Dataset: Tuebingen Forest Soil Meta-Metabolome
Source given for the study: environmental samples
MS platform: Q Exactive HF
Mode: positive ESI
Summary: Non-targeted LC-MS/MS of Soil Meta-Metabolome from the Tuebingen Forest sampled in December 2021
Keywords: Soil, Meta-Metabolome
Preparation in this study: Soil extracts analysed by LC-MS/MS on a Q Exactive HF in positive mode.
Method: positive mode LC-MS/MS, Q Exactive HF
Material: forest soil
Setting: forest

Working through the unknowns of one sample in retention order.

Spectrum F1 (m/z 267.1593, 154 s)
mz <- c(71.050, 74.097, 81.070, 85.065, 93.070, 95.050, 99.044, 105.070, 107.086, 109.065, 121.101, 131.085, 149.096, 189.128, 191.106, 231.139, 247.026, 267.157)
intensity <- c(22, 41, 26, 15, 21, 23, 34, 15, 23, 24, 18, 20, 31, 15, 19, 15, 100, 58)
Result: Mass differences fit 2 H2O to 231.139. Small ions: 149.096 C10H13O+, 109.065 C7H9O+, 107.086 C8H11+, 105.070 C8H9+, 99.044 C5H7O2+, 95.050 C6H7O+, 93.070 C7H9+, 85.065 C5H9O+, 81.070 C6H9+.

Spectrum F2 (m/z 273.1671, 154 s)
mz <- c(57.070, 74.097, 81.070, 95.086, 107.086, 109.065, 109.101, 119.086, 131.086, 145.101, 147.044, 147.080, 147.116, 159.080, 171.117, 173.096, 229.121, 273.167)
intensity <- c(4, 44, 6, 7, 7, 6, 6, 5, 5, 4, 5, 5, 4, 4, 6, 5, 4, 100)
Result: Ion formula C12H26NaO5+; adduct and structure open. This ion alone may not settle the call.

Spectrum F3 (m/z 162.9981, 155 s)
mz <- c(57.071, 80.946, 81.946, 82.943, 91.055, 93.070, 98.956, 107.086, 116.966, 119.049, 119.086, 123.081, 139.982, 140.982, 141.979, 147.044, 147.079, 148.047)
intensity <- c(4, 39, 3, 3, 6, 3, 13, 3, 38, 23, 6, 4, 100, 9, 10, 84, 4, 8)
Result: Likely inorganic or metal-containing ion. This scan alone may not settle the call.

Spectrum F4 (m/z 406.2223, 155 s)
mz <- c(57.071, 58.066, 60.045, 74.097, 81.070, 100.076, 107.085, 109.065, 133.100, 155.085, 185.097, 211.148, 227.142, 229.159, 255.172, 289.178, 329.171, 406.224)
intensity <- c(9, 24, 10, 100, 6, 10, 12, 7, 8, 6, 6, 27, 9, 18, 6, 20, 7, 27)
ion <- c("C4H9+", "C3H8N+", "C2H6NO+", "C4H12N+", "C6H9+", "C5H10NO+", "C8H11+", "C7H9O+", NA, "C12H11+", NA, "C16H19+", NA, "C16H21O+", NA, NA, NA, "C22H32NO6+ precursor")
Result: Ion formula probably C22H32NO6+. This scan alone may not settle the call.

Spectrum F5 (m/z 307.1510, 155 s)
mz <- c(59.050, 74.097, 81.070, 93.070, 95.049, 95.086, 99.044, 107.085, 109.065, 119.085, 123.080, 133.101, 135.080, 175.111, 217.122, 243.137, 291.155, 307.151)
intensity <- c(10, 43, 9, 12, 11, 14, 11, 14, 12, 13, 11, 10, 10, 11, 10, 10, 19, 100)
ion <- c("C3H7O+", NA, "C6H9+", "C7H9+", "C6H7O+", "C7H11+", "C5H7O2+", "C8H11+", "C7H9O+", "C9H11+", "C8H11O+", NA, "C9H11O+", "C12H15O+", "C14H17O2+ loss of CH7NaO3", "C14H20NaO2+ loss of CH2O2 + H2O", NA, "C15H24NaO5+ precursor")
Result: Likely formula C15H24O5 ([M+Na]+, ion C15H24NaO5+).

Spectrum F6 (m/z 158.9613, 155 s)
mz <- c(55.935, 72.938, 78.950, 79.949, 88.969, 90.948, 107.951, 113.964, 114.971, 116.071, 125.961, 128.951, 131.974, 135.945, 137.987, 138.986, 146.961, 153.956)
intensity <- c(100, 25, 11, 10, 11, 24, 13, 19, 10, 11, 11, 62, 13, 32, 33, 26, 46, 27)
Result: Likely inorganic or metal-containing ion.

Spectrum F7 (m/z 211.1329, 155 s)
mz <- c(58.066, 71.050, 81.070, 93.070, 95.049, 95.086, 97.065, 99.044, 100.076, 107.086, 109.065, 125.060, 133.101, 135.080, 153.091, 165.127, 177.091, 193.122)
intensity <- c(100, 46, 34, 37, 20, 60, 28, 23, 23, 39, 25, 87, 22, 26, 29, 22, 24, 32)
ion <- c(NA, "C4H7O+", "C6H9+", "C7H9+", "C6H7O+", "C7H11+", "C6H9O+", "C5H7O2+", NA, "C8H11+", "C7H9O+", "C7H9O2+ loss of C5H10O", NA, "C9H11O+ loss of C3H8O2", "C9H13O2+ loss of C3H6O", "C11H17O+ loss of CH2O2", "C11H13O2+ loss of CH6O", "C12H17O2+ loss of H2O")
Result: Likely formula C12H18O3 ([M+H]+, ion C12H19O3+).

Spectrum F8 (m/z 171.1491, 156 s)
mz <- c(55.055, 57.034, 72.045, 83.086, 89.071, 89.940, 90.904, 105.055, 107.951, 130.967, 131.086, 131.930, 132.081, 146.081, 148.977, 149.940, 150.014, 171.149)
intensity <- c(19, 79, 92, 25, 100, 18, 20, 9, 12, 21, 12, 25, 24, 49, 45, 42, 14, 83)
ion <- c("C4H7+", "C3H5O+", "C3H6NO+ loss of C6H13N", "C6H11+ loss of C3H8N2O", "C3H9N2O+ loss of C6H10", NA, NA, NA, NA, NA, NA, NA, NA, NA, NA, NA, NA, "C9H19N2O+ precursor")
Result: Likely formula C9H18N2O ([M+H]+, ion C9H19N2O+).

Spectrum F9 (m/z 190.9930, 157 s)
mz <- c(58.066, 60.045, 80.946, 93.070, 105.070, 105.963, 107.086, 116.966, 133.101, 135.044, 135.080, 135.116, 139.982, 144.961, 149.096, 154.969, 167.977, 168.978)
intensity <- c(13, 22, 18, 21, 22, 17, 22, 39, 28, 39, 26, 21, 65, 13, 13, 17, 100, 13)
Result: Likely inorganic or metal-containing ion.

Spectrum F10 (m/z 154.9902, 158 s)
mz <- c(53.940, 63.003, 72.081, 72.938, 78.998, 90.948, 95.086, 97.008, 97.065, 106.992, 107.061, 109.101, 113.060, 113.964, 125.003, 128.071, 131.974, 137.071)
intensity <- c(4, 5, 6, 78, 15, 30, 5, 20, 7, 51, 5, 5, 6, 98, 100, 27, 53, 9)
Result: Likely iron adduct ion: FeC4H7N2O+.

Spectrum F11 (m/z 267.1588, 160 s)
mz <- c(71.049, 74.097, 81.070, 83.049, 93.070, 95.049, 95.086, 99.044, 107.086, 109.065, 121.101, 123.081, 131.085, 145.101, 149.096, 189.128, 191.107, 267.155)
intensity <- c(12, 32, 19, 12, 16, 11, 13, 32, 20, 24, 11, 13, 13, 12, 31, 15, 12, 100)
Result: Small ions: 149.096 C10H13O+, 123.081 C8H11O+, 109.065 C7H9O+, 107.086 C8H11+, 99.044 C5H7O2+, 95.086 C7H11+, 95.049 C6H7O+, 93.070 C7H9+, 83.049 C5H7O+, 81.070 C6H9+, 74.097 C4H12N+, 71.049 C4H7O+.

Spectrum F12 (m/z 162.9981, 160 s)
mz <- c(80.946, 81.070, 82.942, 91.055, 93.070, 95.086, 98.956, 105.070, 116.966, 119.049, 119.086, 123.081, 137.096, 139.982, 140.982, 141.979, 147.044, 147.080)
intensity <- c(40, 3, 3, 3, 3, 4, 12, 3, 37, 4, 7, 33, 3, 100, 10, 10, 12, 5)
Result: Likely inorganic or metal-containing ion.

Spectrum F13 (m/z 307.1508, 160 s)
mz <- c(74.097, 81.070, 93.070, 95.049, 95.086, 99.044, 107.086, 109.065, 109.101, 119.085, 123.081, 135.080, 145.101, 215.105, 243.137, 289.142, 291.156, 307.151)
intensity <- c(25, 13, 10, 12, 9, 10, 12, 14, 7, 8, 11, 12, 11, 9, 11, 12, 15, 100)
ion <- c(NA, "C6H9+", "C7H9+", "C6H7O+", "C7H11+", "C5H7O2+", "C8H11+", "C7H9O+", "C8H13+", "C9H11+", "C8H11O+", "C9H11O+", NA, "C12H16NaO2+ loss of C3H8O3", NA, "C15H22NaO4+ loss of H2O", NA, "C15H24NaO5+ precursor")
Result: Likely formula C15H24O5 ([M+Na]+, ion C15H24NaO5+).

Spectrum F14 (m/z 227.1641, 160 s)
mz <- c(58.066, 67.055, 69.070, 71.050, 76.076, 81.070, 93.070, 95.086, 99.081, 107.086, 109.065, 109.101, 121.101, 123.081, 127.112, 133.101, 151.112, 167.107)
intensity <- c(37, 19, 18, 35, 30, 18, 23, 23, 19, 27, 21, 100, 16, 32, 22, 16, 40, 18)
ion <- c(NA, "C5H7+", "C5H9+", "C4H7O+", NA, "C6H9+", "C7H9+", "C7H11+", "C6H11O+", "C8H11+", "C7H9O+", "C8H13+", NA, "C8H11O+", "C8H15O+", NA, "C10H15O+ loss of C3H8O2", "C10H15O2+ loss of C3H8O")
Result: Likely formula C13H22O3 ([M+H]+, ion C13H23O3+).

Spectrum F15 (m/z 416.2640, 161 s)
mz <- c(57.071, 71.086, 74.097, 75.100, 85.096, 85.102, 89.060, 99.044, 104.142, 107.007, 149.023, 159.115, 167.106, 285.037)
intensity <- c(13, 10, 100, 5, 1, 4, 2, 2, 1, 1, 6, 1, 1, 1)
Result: Formula candidates: C21H38NO7+ (51% of fragment height). If C21H38NO7+: main product ions: 149.023 C8H5O3+, 71.086 C5H11+, 57.071 C4H9+.
